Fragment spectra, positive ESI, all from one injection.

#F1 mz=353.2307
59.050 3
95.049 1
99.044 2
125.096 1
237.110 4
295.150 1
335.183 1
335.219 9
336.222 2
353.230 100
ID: Best ion formula, uncertain: C20H33O5+. Elutes at 2.4 min.

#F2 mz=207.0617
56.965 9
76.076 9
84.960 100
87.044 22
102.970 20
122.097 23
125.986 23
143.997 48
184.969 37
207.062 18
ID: Best ion formula, uncertain: C9H12NaO4+. Another ion of the same compound would help confirm this. Much of the strong signal is not assigned to this ion. Elutes at 0.7 min.

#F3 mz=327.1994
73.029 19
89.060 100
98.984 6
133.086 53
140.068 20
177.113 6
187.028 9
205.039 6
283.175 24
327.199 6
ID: [M+H]+ of C14H30O8; best candidate, uncertain: heptaethylene glycol, OCCOCCOCCOCCOCCOCCOCCO. Likely class: Organooxygen compounds. Elutes at 0.8 min.
Peak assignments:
  327.199 precursor
  283.175 C12H27O7+ (loss of C2H4O)
  177.113 C8H17O4+
  133.086 C6H13O3+
  89.060 C4H9O2+
  73.029 C3H5O2+
Chance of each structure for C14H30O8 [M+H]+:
  0.57 heptaethylene glycol, OCCOCCOCCOCCOCCOCCOCCO
  0.43 not listed

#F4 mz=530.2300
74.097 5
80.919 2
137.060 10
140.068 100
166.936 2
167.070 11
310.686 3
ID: Best ion formula, uncertain: C21H37N3NaO11+. Another ion of the same compound would help confirm this. Elutes at 0.8 min.
Peak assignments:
  167.070 C9H11O3+
  140.068 C5H11NNaO2+
  137.060 C8H9O2+
  74.097 C4H12N+

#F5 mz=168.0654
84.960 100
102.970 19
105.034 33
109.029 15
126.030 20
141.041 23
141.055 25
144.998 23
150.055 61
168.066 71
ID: Composition C8H10NO3+; not identified further. Elutes at 0.4 min.

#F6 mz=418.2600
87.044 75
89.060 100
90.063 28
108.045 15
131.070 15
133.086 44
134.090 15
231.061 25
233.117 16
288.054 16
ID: Small ions: 89.060 C4H9O2+, 87.044 C4H7O2+. Possible markers: 89.060 (polyethylene glycol unit). Ranked ion formulas (unconfirmed): C24H36NO5+, score 0.33. Elutes at 1.9 min.

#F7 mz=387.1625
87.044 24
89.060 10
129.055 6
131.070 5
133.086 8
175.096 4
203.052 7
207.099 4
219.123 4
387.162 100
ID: Ion C16H28NaO9+, likely [M+Na]+ of C16H28O9; structure open. Elutes at 1.6 min.
Peak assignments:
  387.162 precursor
  219.123 C10H19O5+
  207.099 C10H16NaO3+
  203.052 C6H12NaO6+
  175.096 C8H15O4+
  133.086 C6H13O3+
  131.070 C6H11O3+
  129.055 C6H9O3+
  89.060 C4H9O2+
  87.044 C4H7O2+

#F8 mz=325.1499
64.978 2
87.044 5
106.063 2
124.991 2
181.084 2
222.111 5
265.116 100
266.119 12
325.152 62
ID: Best ion formula, uncertain: C17H22N2NaO3+. Another ion of the same compound would help confirm this. Much of the strong signal is not assigned to this ion. Elutes at 1.1 min.

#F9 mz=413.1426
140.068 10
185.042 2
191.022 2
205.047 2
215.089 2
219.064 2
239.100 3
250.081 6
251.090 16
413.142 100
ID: Ion C17H26NaO10+, likely [M+Na]+ of C17H26O10; structure open. Elutes at 0.5 min.
Peak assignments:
  413.142 precursor
  251.090 C11H16NaO5+
  250.081 C11H15NaO5+•
  215.089 C8H16NaO5+
  205.047 C9H10NaO4+
  185.042 C6H10NaO5+
Chance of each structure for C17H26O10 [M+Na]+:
  0.25 COc1cc(CC(O)CO)cc(OC)c1OC1OC(CO)C(O)C(O)C1O
  0.75 not listed

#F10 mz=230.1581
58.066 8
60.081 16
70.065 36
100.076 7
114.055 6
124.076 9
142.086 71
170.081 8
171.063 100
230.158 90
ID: Best ion formula, uncertain: C11H21N2O3+. Likely class: Carboxylic acids and derivatives. The selected precursor is its M+1 isotope peak. Elutes at 0.4 min.

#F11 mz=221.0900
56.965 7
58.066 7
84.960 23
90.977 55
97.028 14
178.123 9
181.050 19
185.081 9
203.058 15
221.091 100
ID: Small ions: 58.066 C3H8N+. Elutes at 1.1 min.

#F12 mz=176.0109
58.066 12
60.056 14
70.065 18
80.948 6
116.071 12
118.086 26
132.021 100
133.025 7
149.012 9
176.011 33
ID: Losses from the precursor: CO2 to 132.021. Elutes at 0.3 min.

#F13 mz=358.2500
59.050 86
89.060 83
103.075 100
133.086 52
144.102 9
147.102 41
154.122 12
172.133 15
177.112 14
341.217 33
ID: Small ions: 89.060 C4H9O2+, 59.050 C3H7O+. Possible markers: 89.060 (polyethylene glycol unit). Elutes at 1.9 min.

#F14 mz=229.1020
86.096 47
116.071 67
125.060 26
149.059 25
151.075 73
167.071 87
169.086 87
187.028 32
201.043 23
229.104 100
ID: Small ions: 116.071 C5H10NO2+, 86.096 C5H12N+. Possible markers: 86.096 (leucine or isoleucine immonium). Elutes at 0.8 min.

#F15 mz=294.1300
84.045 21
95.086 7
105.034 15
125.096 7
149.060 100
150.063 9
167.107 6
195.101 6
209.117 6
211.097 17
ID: Small ions: 95.086 C7H11+, 84.045 C4H6NO+. Possible markers: 84.045 (glutamate or glutamine fragment). Ranked ion formulas (unconfirmed): C10H20N3O7+, score 0.28. Elutes at 2.6 min.

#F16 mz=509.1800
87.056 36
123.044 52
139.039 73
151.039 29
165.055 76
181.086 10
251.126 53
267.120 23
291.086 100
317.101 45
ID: Small ions: 87.056 C3H7N2O+. Ranked ion formulas (unconfirmed): C20H33N2O11S+, score 0.11. Elutes at 1.8 min.

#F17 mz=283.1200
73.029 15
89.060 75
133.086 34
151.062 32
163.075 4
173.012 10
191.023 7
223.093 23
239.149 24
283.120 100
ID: Small ions: 89.060 C4H9O2+, 73.029 C3H5O2+. Possible markers: 89.060 (polyethylene glycol unit). Elutes at 0.5 min.

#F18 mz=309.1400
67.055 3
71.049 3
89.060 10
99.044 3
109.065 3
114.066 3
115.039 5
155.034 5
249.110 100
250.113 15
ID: Small ions: 115.039 C5H7O3+, 89.060 C4H9O2+. Ranked ion formulas (unconfirmed): C10H21N4O7+, score 0.08. Elutes at 1.8 min.

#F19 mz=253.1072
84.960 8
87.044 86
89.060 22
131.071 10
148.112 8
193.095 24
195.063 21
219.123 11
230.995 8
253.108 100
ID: Best ion formula, uncertain: C13H17O5+. Elutes at 0.7 min.
Peak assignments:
  253.108 precursor
  131.071 C6H11O3+
  89.060 C4H9O2+
  87.044 C4H7O2+

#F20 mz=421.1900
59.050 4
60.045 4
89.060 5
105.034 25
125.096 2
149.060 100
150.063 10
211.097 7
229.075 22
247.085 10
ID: Best ion formula, uncertain: C22H29O8+. Elutes at 2.5 min.
Peak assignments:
  211.097 C11H15O4+
  149.060 C9H9O2+
  105.034 C7H5O+
  89.060 C4H9O2+
  59.050 C3H7O+
Chance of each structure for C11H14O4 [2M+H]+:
  0.30 2-(2-Hydroxyethoxy)ethyl benzoate, O=C(OCCOCCO)c1ccccc1
  0.70 not listed

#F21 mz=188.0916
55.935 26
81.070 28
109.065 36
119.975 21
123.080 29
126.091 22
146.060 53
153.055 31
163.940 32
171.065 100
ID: Composition C8H14NO4+; not identified further. Elutes at 1.1 min.

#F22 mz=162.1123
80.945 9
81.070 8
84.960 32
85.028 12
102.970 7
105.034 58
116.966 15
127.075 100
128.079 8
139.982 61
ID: Ion C7H16NO3+, likely [M+NH4]+ of C7H12O3; structure open. Much of the strong signal is not assigned to this ion. Elutes at 0.6 min.

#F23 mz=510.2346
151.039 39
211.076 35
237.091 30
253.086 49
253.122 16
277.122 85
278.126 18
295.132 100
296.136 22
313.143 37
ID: Ion C25H36NO10+, likely [M+NH4]+ of C25H32O10; structure open. Elutes at 2.1 min.
Peak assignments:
  313.143 C19H21O4+
  277.122 C19H17O2+
  253.122 C17H17O2+
  253.086 C16H13O3+
  237.091 C16H13O2+
  211.076 C14H11O2+
  151.039 C8H7O3+

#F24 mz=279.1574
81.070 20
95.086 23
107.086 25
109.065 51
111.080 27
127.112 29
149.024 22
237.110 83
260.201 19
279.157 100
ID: Losses from the precursor: C3H6 to 237.110. Small ions: 107.086 C8H11+, 95.086 C7H11+, 81.070 C6H9+. Ranked ion formulas (unconfirmed): C14H24NaO4+, score 0.08. Elutes at 2.6 min.

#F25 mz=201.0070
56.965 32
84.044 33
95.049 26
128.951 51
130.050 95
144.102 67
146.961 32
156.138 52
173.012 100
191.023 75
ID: Probably not a sample metabolite as such: iron adduct ion, FeC4H9N4O2+. Elutes at 0.5 min.

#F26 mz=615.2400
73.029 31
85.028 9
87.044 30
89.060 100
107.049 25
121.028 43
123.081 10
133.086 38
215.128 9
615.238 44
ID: Ion C30H40NaO12+, likely [M+Na]+ of C30H40O12; structure open. A better scan would help confirm this. Elutes at 2.6 min.
Peak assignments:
  615.238 precursor
  215.128 C11H19O4+
  133.086 C6H13O3+
  123.081 C8H11O+
  121.028 C7H5O2+
  107.049 C7H7O+
  89.060 C4H9O2+
  87.044 C4H7O2+
  85.028 C4H5O2+
  73.029 C3H5O2+

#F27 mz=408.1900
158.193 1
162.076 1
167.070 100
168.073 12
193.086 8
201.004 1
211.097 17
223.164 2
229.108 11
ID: [M+NH4]+ of C17H26O10; a weak lead is COc1cc(CC(O)CO)cc(OC)c1OC1OC(CO)C(O)C(O)C1O or something close to it. Elutes at 0.8 min.
Peak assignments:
  229.108 C11H17O5+
  211.097 C11H15O4+
  193.086 C11H13O3+
  167.070 C9H11O3+
Chance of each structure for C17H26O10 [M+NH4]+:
  0.53 COc1cc(CC(O)CO)cc(OC)c1OC1OC(CO)C(O)C(O)C1O
  0.10 Todatriol glucoside, COc1cc(CC(O)COC2OC(CO)C(O)C(O)C2O)cc(O)c1OC
  0.06 COc1cc(CC(O)COC2OC(CO)C(O)C(O)C2O)cc(OC)c1O
  0.31 not listed

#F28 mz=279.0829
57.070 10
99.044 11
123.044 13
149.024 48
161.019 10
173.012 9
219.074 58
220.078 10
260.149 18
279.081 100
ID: Small ions: 57.070 C4H9+. Elutes at 0.5 min.

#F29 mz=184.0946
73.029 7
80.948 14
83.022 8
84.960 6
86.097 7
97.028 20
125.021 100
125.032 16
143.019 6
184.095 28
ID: Likely Carnitine, C[N+](C)(C)CC(O)CC(=O)O (C7H15NO3, [M+Na]+). A better scan would help confirm this. Elutes at 0.3 min.
Peak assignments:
  184.095 precursor
  125.021 C4H6NaO3+ (loss of C3H9N)
  97.028 C5H5O2+ (loss of C2H10NNaO)
  86.097 C5H12N+ (loss of C2H3NaO3)
  73.029 C3H5O2+
Chance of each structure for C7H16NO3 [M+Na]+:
  0.72 Carnitine, C[N+](C)(C)CC(O)CC(=O)O
  0.28 not listed

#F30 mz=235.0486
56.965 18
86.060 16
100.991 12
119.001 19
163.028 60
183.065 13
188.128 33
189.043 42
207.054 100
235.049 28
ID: Reads as metal adduct ion. A better scan would help confirm this. Elutes at 0.4 min.

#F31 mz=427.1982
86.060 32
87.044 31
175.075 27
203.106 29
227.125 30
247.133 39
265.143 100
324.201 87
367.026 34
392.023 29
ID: Best ion formula, uncertain: C21H31O9+. Elutes at 1.5 min.
Peak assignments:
  265.143 C15H21O4+
  247.133 C15H19O3+
  203.106 C13H15O2+
  175.075 C11H11O2+
  87.044 C4H7O2+

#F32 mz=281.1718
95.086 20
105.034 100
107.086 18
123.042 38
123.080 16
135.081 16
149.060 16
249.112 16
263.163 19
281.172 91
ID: Best ion formula, uncertain: C14H26NaO4+. The call may need more than this one scan. Elutes at 2.4 min.
Peak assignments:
  281.172 precursor
  263.163 C14H24NaO3+ (loss of H2O)
  135.081 C9H11O+
  123.080 C8H11O+
  123.042 C5H8NaO2+
  107.086 C8H11+
  105.034 C7H5O+
  95.086 C7H11+

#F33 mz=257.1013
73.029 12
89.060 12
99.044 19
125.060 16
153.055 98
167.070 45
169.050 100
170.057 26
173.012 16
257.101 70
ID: Best ion formula, uncertain: C12H17O6+. Elutes at 0.5 min.
Peak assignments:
  257.101 precursor
  170.057 C8H10O4+•
  169.050 C8H9O4+ (loss of C4H8O2)
  167.070 C9H11O3+ (loss of C3H6O3)
  153.055 C8H9O3+
  125.060 C7H9O2+
  99.044 C5H7O2+
  89.060 C4H9O2+
  73.029 C3H5O2+

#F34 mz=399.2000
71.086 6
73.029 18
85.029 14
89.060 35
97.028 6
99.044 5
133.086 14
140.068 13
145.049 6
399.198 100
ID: Ranked ion formulas (unconfirmed): C20H31O8+, score 0.80. Top candidate: [M+H]+ of C20H30O8. If C20H31O8+: peaks explained: 145.049 C6H9O4+, 133.086 C6H13O3+, 99.044 C5H7O2+, 97.028 C5H5O2+, 89.060 C4H9O2+, 85.029 C4H5O2+, 73.029 C3H5O2+, 71.086 C5H11+. Elutes at 1.8 min.

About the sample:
Organism: Homo sapiens
Mass spectrometer: Q Exactive
Study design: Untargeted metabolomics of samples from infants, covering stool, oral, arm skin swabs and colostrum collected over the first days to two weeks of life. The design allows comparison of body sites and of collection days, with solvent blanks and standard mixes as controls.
Material: oral cavity swab
Method: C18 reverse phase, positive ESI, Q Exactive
Extract: ethanol-water (9:1)
